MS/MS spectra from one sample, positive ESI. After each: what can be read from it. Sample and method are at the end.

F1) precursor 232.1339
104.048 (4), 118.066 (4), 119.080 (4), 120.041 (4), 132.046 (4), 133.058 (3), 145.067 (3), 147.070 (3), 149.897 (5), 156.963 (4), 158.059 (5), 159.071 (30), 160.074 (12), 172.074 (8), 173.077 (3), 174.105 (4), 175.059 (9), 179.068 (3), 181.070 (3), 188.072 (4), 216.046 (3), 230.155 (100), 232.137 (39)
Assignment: Ion C14H18NO2+, likely [M+H]+ of C14H17NO2; structure open. Much of the strong signal is not assigned to this ion. Retention time: 3.5 min.

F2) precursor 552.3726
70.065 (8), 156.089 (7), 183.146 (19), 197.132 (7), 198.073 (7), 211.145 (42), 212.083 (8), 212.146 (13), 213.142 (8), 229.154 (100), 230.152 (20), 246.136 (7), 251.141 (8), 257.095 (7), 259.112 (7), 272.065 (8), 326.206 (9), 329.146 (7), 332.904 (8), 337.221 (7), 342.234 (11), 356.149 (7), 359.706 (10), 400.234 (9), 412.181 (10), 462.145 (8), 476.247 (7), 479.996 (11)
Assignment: Tentative composition C28H50N5O6+. Confidence 0.58. Retention time: 2.9 min.
Peak formulas, by exact mass: 70.065 C4H8N+ | 156.089 C5H10N5O+ | 197.132 C15H17+ | 198.073 C4H12N3O6+ | 211.145 C11H19N2O2+ | 212.083 C12H10N3O+ | 229.154 C11H21N2O3+ | 259.112 C19H15O+ | 329.146 C13H21N4O6+ | 342.234 C12H32N5O6+
Chance of each structure for C28H49N5O6 [M+H]+: CCC(C)C(N)C(=O)N1CCCC1C(=O)NC(C(=O)N1CCCC1C(=O)NC(C(=O)O)C(C)CC)C(C)CC (in silico) 0.20 | other 0.80

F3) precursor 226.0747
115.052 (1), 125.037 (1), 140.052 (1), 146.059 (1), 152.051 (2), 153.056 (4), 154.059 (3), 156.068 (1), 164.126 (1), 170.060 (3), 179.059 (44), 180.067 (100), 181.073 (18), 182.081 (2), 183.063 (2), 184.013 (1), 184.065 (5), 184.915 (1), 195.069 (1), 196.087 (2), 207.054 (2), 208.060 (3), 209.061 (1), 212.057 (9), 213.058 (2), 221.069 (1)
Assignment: Reads as calcium adduct ion (CaC6H18O6+). A better scan would help confirm this. Confidence 0.72. Retention time: 3.7 min.

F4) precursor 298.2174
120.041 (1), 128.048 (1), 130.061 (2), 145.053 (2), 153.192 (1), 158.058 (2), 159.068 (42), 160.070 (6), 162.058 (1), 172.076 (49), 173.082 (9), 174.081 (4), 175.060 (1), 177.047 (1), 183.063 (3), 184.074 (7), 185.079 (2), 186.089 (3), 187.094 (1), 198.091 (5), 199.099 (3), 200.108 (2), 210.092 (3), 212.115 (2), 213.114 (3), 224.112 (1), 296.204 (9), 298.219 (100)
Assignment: [M+H]+ of C20H27NO; a weak lead is CCCCCCCCC=CCc1cc(=O)c2ccccc2[nH]1 or something close to it. Class: Quinolines and derivatives. Confidence 0.51. Retention time: 4.5 min.
Peak formulas, by exact mass: 172.076 C11H10NO+ | 184.074 C12H10NO+ | 198.091 C13H12NO+ | 200.108 C13H14NO+ (loss of C7H14) | 298.219 C20H28NO+ (precursor)
Chance of each structure for C20H27NO [M+H]+: CCCCCCCCC=CCc1cc(=O)c2ccccc2[nH]1 0.51 | 2-[(E)-dec-1-enyl]-1-methylquinolin-4-one, CCCCCCCCC=Cc1cc(=O)c2ccccc2n1C 0.06 | 2-octyl-1-prop-1-enylquinolin-4-one, CC=Cn1c(CCCCCCCC)cc(=O)c2ccccc21 0.04 | other 0.39

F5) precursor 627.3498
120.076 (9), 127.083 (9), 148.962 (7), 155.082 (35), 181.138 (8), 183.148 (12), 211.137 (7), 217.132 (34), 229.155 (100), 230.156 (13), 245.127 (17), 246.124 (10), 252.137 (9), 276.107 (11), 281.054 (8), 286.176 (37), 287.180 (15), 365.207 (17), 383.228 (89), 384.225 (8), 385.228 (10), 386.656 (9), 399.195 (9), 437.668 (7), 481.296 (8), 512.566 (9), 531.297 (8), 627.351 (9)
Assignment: [M+H]+ of C32H46N6O7; a weak lead is Isoleucine, L-prolyl-phenylalanyl-prolylglycyl-prolyl-, CCC(C)C(NC(=O)C1CCCN1C(=O)CNC(=O)C1CCCN1C(=O)C(Cc1ccccc1)NC(=O)C1CCCN1)C(=O)O or something close to it. Confidence 0.68. Retention time: 2.8 min.
Peak formulas, by exact mass: 120.076 C3H10N3O2+ | 155.082 C7H11N2O2+ | 217.132 C13H17N2O+ | 229.155 C11H21N2O3+ | 245.127 C14H17N2O2+ | 246.124 C13H16N3O2+ | 286.176 C13H24N3O4+ | 385.228 C26H29N2O+ | 627.351 C32H47N6O7+ (precursor)
Chance of each structure for C32H46N6O7 [M+H]+: Isoleucine, L-prolyl-phenylalanyl-prolylglycyl-prolyl-, CCC(C)C(NC(=O)C1CCCN1C(=O)CNC(=O)C1CCCN1C(=O)C(Cc1ccccc1)NC(=O)C1CCCN1)C(=O)O 0.68 | other 0.32

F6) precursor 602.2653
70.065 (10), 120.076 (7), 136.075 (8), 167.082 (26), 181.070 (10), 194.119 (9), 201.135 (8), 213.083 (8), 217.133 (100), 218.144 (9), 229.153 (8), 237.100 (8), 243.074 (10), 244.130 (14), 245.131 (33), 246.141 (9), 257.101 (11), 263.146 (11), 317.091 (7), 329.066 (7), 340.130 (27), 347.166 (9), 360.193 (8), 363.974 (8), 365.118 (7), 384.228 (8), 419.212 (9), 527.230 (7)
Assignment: Ion C29H40N5O7S+, likely [M+H]+ of C29H39N5O7S; structure open. A better scan would help confirm this. Confidence 0.85. Retention time: 3.0 min.
Peak formulas, by exact mass: 70.065 C4H8N+ | 120.076 C3H10N3O2+ | 136.075 C8H10NO+ | 167.082 C8H11N2O2+ | 201.135 C8H17N4O2+ | 213.083 C4H13N4O6+ | 217.133 C13H17N2O+ | 218.144 C8H20N5S+ | 229.153 C11H21N2O3+ | 244.130 C10H18N3O4+ | 527.230 C27H35N4O5S+ (loss of C2H5NO2)
Chance of each structure for C29H39N5O7S [M+H]+: CSCCC(NC(=O)C1CCC(=O)N1)C(=O)N1CCCC1C(=O)NC(Cc1ccccc1)C(=O)N1CCCC1C(=O)O (in silico) 0.18 | other 0.82

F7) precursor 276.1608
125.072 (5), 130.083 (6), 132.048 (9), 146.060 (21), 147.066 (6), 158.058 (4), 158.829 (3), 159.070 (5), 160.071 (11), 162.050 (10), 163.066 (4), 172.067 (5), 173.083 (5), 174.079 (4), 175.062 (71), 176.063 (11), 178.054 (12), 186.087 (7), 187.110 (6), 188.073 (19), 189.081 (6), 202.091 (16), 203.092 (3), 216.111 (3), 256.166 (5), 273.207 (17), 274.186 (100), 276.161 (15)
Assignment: The ion is C16H22NO3+. A better scan would help confirm this. Much of the strong signal is not assigned to this ion. Retention time: 4.1 min.

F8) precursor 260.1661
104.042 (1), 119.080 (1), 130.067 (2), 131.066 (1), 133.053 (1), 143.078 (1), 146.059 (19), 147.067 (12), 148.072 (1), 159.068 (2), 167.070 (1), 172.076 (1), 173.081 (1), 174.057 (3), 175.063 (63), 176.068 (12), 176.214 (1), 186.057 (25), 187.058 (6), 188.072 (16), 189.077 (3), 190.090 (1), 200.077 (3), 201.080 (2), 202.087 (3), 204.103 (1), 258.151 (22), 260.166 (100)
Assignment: [M+H]+ of C16H21NO2; best candidate, uncertain: 2-heptyl-3-hydroxy-4(1H)-Quinolone, CCCCCCCc1nc2ccccc2c(O)c1O. Confidence 0.52. Retention time: 4.3 min.
Peak formulas, by exact mass: 146.059 C9H8NO+ | 188.072 C11H10NO2+ (loss of C5H12) | 202.087 C12H12NO2+ (loss of C4H10) | 260.166 C16H22NO2+ (precursor)
Chance of each structure for C16H21NO2 [M+H]+: 2-heptyl-3-hydroxy-4(1H)-Quinolone, CCCCCCCc1nc2ccccc2c(O)c1O 0.52 | other 0.48

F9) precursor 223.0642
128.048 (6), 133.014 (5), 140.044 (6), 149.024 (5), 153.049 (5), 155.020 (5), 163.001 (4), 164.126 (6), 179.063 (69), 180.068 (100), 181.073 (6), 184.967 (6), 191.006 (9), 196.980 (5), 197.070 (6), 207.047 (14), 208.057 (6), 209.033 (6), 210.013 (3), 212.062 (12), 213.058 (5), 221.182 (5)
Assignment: Reads as calcium adduct ion (CaC10H15O3+). Confidence 0.88. Retention time: 3.7 min.

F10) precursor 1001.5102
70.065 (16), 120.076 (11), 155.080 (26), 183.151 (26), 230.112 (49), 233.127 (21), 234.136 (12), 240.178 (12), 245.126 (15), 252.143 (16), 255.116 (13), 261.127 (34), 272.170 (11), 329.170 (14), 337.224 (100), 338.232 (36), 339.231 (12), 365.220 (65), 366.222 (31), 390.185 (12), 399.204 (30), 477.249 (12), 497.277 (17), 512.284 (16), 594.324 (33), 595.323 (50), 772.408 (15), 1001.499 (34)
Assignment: Ion C50H69N10O12+, likely [M+H]+ of C50H68N10O12; structure open. Class: Carboxylic acids and derivatives. Confidence 0.88. Retention time: 2.8 min.
Peak formulas, by exact mass: 70.065 C4H8N+ | 120.076 C3H10N3O2+ | 183.151 C10H19N2O+ | 1001.499 C50H69N10O12+ (precursor)
Chance of each structure for C50H68N10O12 [M+H]+: CCC(C)C(NC(=O)C1CCCN1C(=O)CNC(=O)C1CCCN1C(=O)C(Cc1ccccc1)NC(=O)C1CCCN1C(=O)C(N)Cc1ccc(O)cc1)C(=O)N1CCCC1C(=O)NC(CC(N)=O)C(=O)O 0.38 | other 0.62

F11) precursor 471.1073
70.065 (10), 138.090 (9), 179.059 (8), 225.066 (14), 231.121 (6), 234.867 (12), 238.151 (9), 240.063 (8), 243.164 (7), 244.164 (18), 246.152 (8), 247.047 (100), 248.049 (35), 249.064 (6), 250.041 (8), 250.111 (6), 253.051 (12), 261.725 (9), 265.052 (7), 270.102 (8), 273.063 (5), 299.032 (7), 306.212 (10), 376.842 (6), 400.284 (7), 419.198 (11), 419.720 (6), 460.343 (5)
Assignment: The ion is C26H16N4NaO4+. A better scan would help confirm this. Confidence 0.94. Retention time: 3.4 min.

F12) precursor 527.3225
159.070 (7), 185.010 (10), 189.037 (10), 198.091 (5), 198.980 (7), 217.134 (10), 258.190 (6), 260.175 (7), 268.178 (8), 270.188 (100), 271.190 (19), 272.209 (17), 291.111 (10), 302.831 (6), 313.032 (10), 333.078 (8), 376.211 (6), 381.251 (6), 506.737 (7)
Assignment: Tentative composition C26H48NaO9+. A better scan would help confirm this. Much of the strong signal is not assigned to this ion. Retention time: 4.2 min.

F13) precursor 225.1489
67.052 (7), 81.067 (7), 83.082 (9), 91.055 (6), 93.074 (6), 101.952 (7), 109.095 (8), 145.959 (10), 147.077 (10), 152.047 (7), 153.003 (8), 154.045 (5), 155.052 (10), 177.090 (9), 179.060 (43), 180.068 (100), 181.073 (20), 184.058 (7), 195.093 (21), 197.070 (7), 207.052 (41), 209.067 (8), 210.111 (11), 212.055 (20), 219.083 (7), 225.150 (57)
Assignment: Tentative composition C13H21O3+. The call may need more than this one scan. Much of the strong signal is not assigned to this ion. Retention time: 3.8 min.

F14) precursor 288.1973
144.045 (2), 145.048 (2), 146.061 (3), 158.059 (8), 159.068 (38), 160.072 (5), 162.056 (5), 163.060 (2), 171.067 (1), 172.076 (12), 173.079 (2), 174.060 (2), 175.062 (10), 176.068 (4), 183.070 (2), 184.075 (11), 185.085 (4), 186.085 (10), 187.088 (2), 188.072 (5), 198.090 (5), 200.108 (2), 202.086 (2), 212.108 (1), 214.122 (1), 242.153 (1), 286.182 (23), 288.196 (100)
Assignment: Tentative composition C18H26NO2+. Confidence 0.71. Retention time: 4.3 min.
Peak formulas, by exact mass: 144.045 C9H6NO+ | 146.061 C9H8NO+ | 158.059 C10H8NO+ | 162.056 C9H8NO2+ | 172.076 C11H10NO+ | 188.072 C11H10NO2+ | 200.108 C13H14NO+ (loss of C5H12O) | 202.086 C12H12NO2+ (loss of C6H14) | 288.196 C18H26NO2+ (precursor)

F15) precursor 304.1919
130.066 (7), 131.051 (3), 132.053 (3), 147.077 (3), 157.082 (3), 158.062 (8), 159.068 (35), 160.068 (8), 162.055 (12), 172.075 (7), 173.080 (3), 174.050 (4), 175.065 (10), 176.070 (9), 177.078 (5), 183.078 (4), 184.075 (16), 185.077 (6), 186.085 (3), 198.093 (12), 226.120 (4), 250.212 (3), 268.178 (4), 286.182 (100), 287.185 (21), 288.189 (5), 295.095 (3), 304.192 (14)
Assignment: Tentative composition C18H26NO3+. Confidence 0.61. Retention time: 3.9 min.
Peak formulas, by exact mass: 130.066 C9H8N+ | 162.055 C9H8NO2+ | 172.075 C11H10NO+ | 176.070 C10H10NO2+ | 286.182 C18H24NO2+ (loss of H2O) | 304.192 C18H26NO3+ (precursor)

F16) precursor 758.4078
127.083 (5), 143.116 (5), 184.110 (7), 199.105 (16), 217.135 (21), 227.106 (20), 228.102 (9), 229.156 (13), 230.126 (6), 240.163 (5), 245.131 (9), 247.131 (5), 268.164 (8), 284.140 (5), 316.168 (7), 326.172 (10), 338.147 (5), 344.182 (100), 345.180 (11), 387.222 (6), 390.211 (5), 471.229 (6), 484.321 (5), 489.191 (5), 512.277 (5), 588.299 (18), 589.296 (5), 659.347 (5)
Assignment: Ion C37H56N7O10+, likely [M+H]+ of C37H55N7O10; structure open. Class: Carboxylic acids and derivatives. A better scan would help confirm this. Confidence 0.82. Retention time: 2.8 min.
Peak formulas, by exact mass: 217.135 C13H17N2O+ | 230.126 C8H16N5O3+ | 284.140 C16H18N3O2+
Chance of each structure for C37H55N7O10 [M+H]+: CC(NC(=O)C(N)C(C)C)C(=O)N1CCCC1C(=O)NC(Cc1ccccc1)C(=O)N1CCCC1C(=O)NC(CCC(=O)O)C(=O)NC(C(=O)O)C(C)C (in silico) 0.18 | other 0.82

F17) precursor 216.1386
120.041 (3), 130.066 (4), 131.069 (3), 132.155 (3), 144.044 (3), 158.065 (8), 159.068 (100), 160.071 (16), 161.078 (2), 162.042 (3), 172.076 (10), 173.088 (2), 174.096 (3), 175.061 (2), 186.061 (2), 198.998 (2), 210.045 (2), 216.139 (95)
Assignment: [M+H]+ of C14H17NO; a weak lead is 4-pentyl-1H-quinolin-2-one, CCCCCc1cc(=O)[nH]c2ccccc12 or something close to it. Class: Quinolines and derivatives. A better scan would help confirm this. Confidence 0.52. Retention time: 3.2 min.
Peak formulas, by exact mass: 130.066 C9H8N+ (loss of C5H10O) | 172.076 C11H10NO+ (loss of C3H8) | 216.139 C14H18NO+ (precursor)

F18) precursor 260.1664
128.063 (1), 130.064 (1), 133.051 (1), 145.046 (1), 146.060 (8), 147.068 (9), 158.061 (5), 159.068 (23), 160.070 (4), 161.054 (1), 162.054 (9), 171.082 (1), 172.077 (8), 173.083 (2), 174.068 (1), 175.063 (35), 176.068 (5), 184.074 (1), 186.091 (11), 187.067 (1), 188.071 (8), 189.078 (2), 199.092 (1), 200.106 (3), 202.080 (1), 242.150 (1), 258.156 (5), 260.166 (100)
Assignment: Reads as calcium adduct ion (CaC15H26N+). Confidence 0.70. Retention time: 3.7 min.

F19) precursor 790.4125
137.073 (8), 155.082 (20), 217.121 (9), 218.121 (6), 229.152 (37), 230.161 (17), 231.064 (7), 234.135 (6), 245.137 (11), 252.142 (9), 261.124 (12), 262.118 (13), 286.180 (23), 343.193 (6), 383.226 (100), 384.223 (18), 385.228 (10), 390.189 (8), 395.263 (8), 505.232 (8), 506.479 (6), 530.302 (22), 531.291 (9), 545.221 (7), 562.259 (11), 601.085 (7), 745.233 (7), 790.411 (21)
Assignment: [M+H]+ of C41H55N7O9; a weak lead is CCC(C)C(NC(=O)C1CCCN1C(=O)CNC(=O)C1CCCN1C(=O)C(Cc1ccccc1)NC(=O)C1CCCN1C(=O)C(N)Cc1ccc(O)cc1)C(=O)O or something close to it. Confidence 0.68. Retention time: 2.9 min.
Peak formulas, by exact mass: 155.082 C7H11N2O2+ | 229.152 C11H21N2O3+ | 230.161 C9H20N5O2+ | 262.118 C13H16N3O3+ | 790.411 C41H56N7O9+ (precursor)
Chance of each structure for C41H55N7O9 [M+H]+: CCC(C)C(NC(=O)C1CCCN1C(=O)CNC(=O)C1CCCN1C(=O)C(Cc1ccccc1)NC(=O)C1CCCN1C(=O)C(N)Cc1ccc(O)cc1)C(=O)O 0.68 | other 0.32

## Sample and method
Organism: Pseudomonas aeruginosa
Instrument: microTOF LC
Genotype: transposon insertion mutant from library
Strain: PA14
Extract: ethyl acetate/methanol
Study: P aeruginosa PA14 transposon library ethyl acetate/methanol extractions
